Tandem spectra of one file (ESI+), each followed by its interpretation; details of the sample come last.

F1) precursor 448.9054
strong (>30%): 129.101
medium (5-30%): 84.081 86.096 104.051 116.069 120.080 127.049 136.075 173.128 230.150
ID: Small ions: 127.049 C5H7N2O2+, 120.080 C8H10N+, 116.069 C5H10NO2+, 86.096 C5H12N+, 84.081 C5H10N+. Often a marker: 120.080 (phenylalanine immonium); isomers are possible. Retention 220 s.

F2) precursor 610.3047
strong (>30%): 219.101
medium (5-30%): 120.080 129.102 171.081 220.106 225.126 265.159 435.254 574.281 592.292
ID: Precursor loses H2O to 592.292, 2 H2O to 574.281. Small ions: 129.102 C6H13N2O+, 120.080 C8H10N+. Retention 249 s.

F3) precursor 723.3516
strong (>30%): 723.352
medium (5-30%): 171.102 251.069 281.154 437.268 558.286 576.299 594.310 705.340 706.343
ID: Precursor loses H2O to 705.340, C5H7NO3 to 594.310. Retention 278 s.

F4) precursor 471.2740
strong (>30%): 281.153 [C19H21O2+] 453.260 [C28H37O5+ loss of H2O] 454.268 [C28H38O5+•] 471.273 [C28H39O6+ precursor]
medium (5-30%): 175.112 [C12H15O+] 215.106 [C14H15O2+] 253.156 [C18H21O+] 263.142 [C19H19O+] 265.162 [C12H25O6+] 282.155
ID: Best ion formula, uncertain: C28H39O6+. Confidence 0.88. Retention 322 s.
Candidates for C28H38O6 [M+H]+, with the chance of each: Withanone, CC1=C(C)C(=O)OC(C(C)C2(O)CCC3C4C5OC5C5(O)CC=CC(=O)C5(C)C4CCC32C)C1 0.14 | jaborosalactone L, CC1=C(C)C(=O)OC(C(C)C2(O)CCC3C4CC5OC56CC=CC(=O)C6(CO)C4CCC32C)C1 0.06 | not listed 0.80

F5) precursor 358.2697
strong (>30%): 86.096 [C5H12N+] 199.180 [C11H23N2O+]
medium (5-30%): 200.186 227.174 [C12H23N2O2+] 245.185 [C12H25N2O3+]
weak (<5%): 87.100 110.075 120.081
ID: Likely formula C18H35N3O4 ([M+H]+, ion C18H36N3O4+). Confidence 0.99. Retention 239 s.
Candidates for C18H35N3O4 [M+H]+, with the chance of each: Leu-leu-leu, CC(C)CC(N)C(=O)NC(CC(C)C)C(=O)NC(CC(C)C)C(=O)O 0.15 | Ile-Ile-Ile, CCC(C)C(N)C(=O)NC(C(=O)NC(C(=O)O)C(C)CC)C(C)CC 0.04 | not listed 0.81

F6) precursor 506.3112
strong (>30%): 171.101 [C9H15O3+] 281.153 451.248
medium (5-30%): 125.095 [C8H13O+] 133.100 [C10H13+] 175.111 [C12H15O+] 282.158 283.168 [C19H23O2+] 435.253 [C28H35O4+ loss of H9NO3] 453.262 [C28H37O5+ loss of 2 H2O + NH3]
ID: Likely formula C28H40O7 ([M+NH4]+, ion C28H44NO7+). Likely class: Steroids and steroid derivatives. Confidence 0.99. Retention 314 s.

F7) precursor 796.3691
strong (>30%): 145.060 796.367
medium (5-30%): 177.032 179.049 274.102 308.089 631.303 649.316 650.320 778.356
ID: Precursor loses H2O to 778.356. Retention 248 s.

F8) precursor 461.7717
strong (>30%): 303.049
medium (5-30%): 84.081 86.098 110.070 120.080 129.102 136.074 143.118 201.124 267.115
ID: Small ions: 143.118 C7H15N2O+, 129.102 C6H13N2O+, 120.080 C8H10N+, 84.081 C5H10N+. Often a marker: 84.081 (lysine or pipecolate immonium); isomers are possible. Retention 233 s.

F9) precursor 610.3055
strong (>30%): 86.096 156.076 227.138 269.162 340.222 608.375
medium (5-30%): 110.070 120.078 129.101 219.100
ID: Small ions: 86.096 C5H12N+. Often a marker: 86.096 (leucine or isoleucine immonium); isomers are possible. Retention 251 s.

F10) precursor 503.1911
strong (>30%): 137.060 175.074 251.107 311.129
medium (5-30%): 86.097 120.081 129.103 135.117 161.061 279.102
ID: Small ions: 135.117 C10H15+, 120.081 C8H10N+, 86.097 C5H12N+. Often a marker: 120.081 (phenylalanine immonium), 86.097 (leucine or isoleucine immonium); isomers are possible. Retention 244 s.

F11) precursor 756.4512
strong (>30%): 414.336 [C27H44NO2+] 415.339
medium (5-30%): 756.455 [C39H66NO13+ precursor]
weak (<5%): 215.181 397.310 [C27H41O2+] 416.344
ID: Likely formula C39H65NO13 ([M+H]+, ion C39H66NO13+). Likely class: Steroids and steroid derivatives. Confidence 0.85. Retention 280 s.

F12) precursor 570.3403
strong (>30%): 184.072 [C5H15NO4P+]
medium (5-30%): 104.106 [C5H14NO+] 120.080 [C8H10N+] 136.074 [C8H10NO+] 171.102 185.076 452.240 [C20H39NO8P+] 552.330 [C26H51NO9P+ loss of H2O] 570.339 [C26H53NO10P+ precursor]
weak (<5%): 129.105
ID: A weak lead: LPC 18:1;O3, C26H52NO10P, [M+H]+. A better scan would help confirm this. Confidence 0.89. Retention 270 s.

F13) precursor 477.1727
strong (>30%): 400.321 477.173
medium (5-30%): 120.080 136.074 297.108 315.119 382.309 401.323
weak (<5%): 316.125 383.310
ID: Precursor loses C6H10O5 to 315.119, C6H12O6 to 297.108. Small ions: 120.080 C8H10N+. Often a marker: 120.080 (phenylalanine immonium); isomers are possible. Retention 254 s.

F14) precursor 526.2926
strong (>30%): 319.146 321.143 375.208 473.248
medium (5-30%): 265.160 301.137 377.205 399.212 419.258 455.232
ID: Unassigned. Retention 329 s.

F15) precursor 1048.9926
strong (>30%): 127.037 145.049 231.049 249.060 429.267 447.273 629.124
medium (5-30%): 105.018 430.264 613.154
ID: Small ions: 105.018 C3H5O4+. Retention 331 s.

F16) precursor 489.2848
strong (>30%): 281.153 [C19H21O2+] 451.250
medium (5-30%): 125.096 [C8H13O+] 143.083 147.116 [C11H15+] 157.100 [C12H13+] 171.080 [C12H11O+] 171.105 282.158 453.260 [C28H37O5+ loss of 2 H2O]
ID: Best ion formula, uncertain: C28H41O7+. Another ion of the same compound would help confirm this. Confidence 0.83. Retention 314 s.

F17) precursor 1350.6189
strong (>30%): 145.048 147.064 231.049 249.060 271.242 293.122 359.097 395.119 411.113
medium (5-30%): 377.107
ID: Not annotated. Retention 300 s.

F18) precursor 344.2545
strong (>30%): 86.096 [C5H12N+] 129.100 185.163 [C10H21N2O+] 187.144 [C9H19N2O2+]
medium (5-30%): 110.071 [C5H8N3+] 120.081 [C8H10N+] 137.060 [C8H9O2+] 229.154 [C11H21N2O3+] 233.143 245.189
ID: Likely formula C17H33N3O4 ([M+H]+, ion C17H34N3O4+). A better scan would help confirm this. Confidence 0.82. Retention 218 s.

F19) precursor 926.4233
strong (>30%): 105.017 [C3H5O4+] 127.038 [C6H7O3+] 145.050 [C6H9O4+] 231.048 [C9H11O7+] 249.059 [C9H13O8+]
medium (5-30%): 109.028 [C6H5O2+] 213.037 [C9H9O6+] 301.215 [C20H29O2+] 393.102 [C15H21O12+] 411.111 [C15H23O13+]
ID: Best ion formula, uncertain: C41H68NO22+. Another ion of the same compound would help confirm this. Confidence 0.63. Retention 296 s.

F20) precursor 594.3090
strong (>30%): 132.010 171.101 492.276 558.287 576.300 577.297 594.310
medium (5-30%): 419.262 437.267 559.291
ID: Formula candidates: C31H48NO8S+, score 0.27. Precursor loses 2 H2O to 558.287. Retention 273 s.

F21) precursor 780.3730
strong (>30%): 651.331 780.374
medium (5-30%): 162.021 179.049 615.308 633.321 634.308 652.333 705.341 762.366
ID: Precursor loses C2H5NO2 to 705.341, C5H7NO3 to 651.331. Retention 273 s.

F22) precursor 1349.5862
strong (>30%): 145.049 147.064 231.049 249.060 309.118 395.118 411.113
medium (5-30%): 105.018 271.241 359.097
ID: Small ions: 105.018 C3H5O4+. Retention 287 s.

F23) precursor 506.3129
strong (>30%): 281.153
medium (5-30%): 175.112 [C12H15O+] 241.123 [C16H17O2+] 253.156 [C18H21O+] 282.155 299.163 [C19H23O3+] 311.198 [C21H27O2+] 417.242 [C28H33O3+ loss of H11NO4] 435.254 [C28H35O4+ loss of H9NO3] 453.261 [C28H37O5+ loss of 2 H2O + NH3]
ID: Likely formula C28H40O7 ([M+NH4]+, ion C28H44NO7+). Likely class: Steroids and steroid derivatives. Confidence 0.96. Retention 280 s.

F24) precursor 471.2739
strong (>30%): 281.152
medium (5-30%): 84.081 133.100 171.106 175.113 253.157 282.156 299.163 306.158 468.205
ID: Small ions: 133.100 C10H13+, 84.081 C5H10N+. Retention 314 s.

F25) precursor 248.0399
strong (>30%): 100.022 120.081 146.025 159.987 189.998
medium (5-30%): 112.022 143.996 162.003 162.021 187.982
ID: Formula candidates: C9H14NO3S2+, score 0.17. Retention 210 s.

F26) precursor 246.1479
strong (>30%): 124.111 [C8H14N+] 246.149 [C15H20NO2+ precursor]
medium (5-30%): 93.069 [C7H9+] 125.114
weak (<5%): 91.055 94.070 95.049 105.039 109.089
ID: [M+H]+ of C15H19NO2; best candidate, uncertain: 3beta-Benzoyloxytropane, CN1C2CCC1CC(OC(=O)c1ccccc1)C2. Likely class: Benzene and substituted derivatives. Confidence 0.65. Retention 223 s.
Candidates for C15H19NO2 [M+H]+, with the chance of each: 3beta-Benzoyloxytropane, CN1C2CCC1CC(OC(=O)c1ccccc1)C2 0.65 | not listed 0.35

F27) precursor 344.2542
strong (>30%): 86.096 [C5H12N+] 185.164 [C10H21N2O+]
medium (5-30%): 72.081 [C4H10N+] 110.071 [C5H8N3+] 120.079 [C8H10N+] 129.101 [C6H13N2O+] 132.099 183.149 [C10H19N2O+] 213.158 [C11H21N2O2+] 245.187 [C15H23N3+•]
ID: Tentatively Val-Leu-Ile, CCC(C)C(NC(=O)C(CC(C)C)NC(=O)C(N)C(C)C)C(=O)O or a related isomer (C17H33N3O4, [M+H]+). Likely class: Polypeptides. Confidence 0.51. Retention 216 s.
Candidates for C17H33N3O4 [M+H]+, with the chance of each: Val-Ile-Ile, CCC(C)C(NC(=O)C(NC(=O)C(N)C(C)C)C(C)CC)C(=O)O 0.06 | Val-Ile-Leu, CCC(C)C(NC(=O)C(N)C(C)C)C(=O)NC(CC(C)C)C(=O)O 0.04 | Val-Leu-Ile, CCC(C)C(NC(=O)C(CC(C)C)NC(=O)C(N)C(C)C)C(=O)O 0.03 | not listed 0.87

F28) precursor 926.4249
strong (>30%): 145.050 [C6H9O4+] 189.163 [C14H21+] 205.194 [C15H25+] 231.050 [C9H11O7+] 249.060 [C9H13O8+] 255.210 [C19H27+] 283.205 [C20H27O+] 301.216 [C20H29O2+] 445.259 463.268 [C26H39O7+]
ID: Best ion formula, uncertain: C41H68NO22+. Another ion of the same compound would help confirm this. Confidence 0.54. Retention 290 s.

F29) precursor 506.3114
strong (>30%): 171.101 [C9H15O3+] 267.174 [C19H23O+] 281.153
medium (5-30%): 133.102 268.177 282.158 283.167 [C19H23O2+] 285.184 [C19H25O2+] 301.181 303.195 [C19H27O3+]
ID: Likely formula C28H40O7 ([M+NH4]+, ion C28H44NO7+). A better scan would help confirm this. Confidence 0.86. Retention 290 s.

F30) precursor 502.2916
strong (>30%): 236.127 [C13H18NO3+] 502.291 [C27H40N3O6+ precursor]
medium (5-30%): 129.102 [C6H13N2O+] 136.076 [C8H10NO+] 137.058 [C8H9O2+] 179.071 209.151 237.129 250.144 [C14H20NO3+] 307.201 [C17H27N2O3+]
ID: Likely formula C27H39N3O6 ([M+H]+, ion C27H40N3O6+). Likely class: Phenols. A better scan would help confirm this. Confidence 0.86. Retention 229 s.
Candidates for C27H39N3O6 [M+H]+, with the chance of each: COc1cc(CCC(=O)NCCCCNCCCNC(=O)CCc2ccc(O)c(OC)c2)ccc1O (in silico) 0.16 | COc1ccc(CCC(=O)NCCCCNCCCNC(=O)CCc2ccc(OC)c(O)c2)cc1O (in silico) 0.03 | not listed 0.81

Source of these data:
Source given for the study: food metagenome
Acquired on: maXis
Material: Salsa_verde_or_salsa_green
Food category: food_source_plant
Extract: ethanol-water (19:1)
Setting: solid material, frozen
Method: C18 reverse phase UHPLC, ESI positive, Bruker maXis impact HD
Title: GFOP - Food - Beverage - Data set 1
Tags: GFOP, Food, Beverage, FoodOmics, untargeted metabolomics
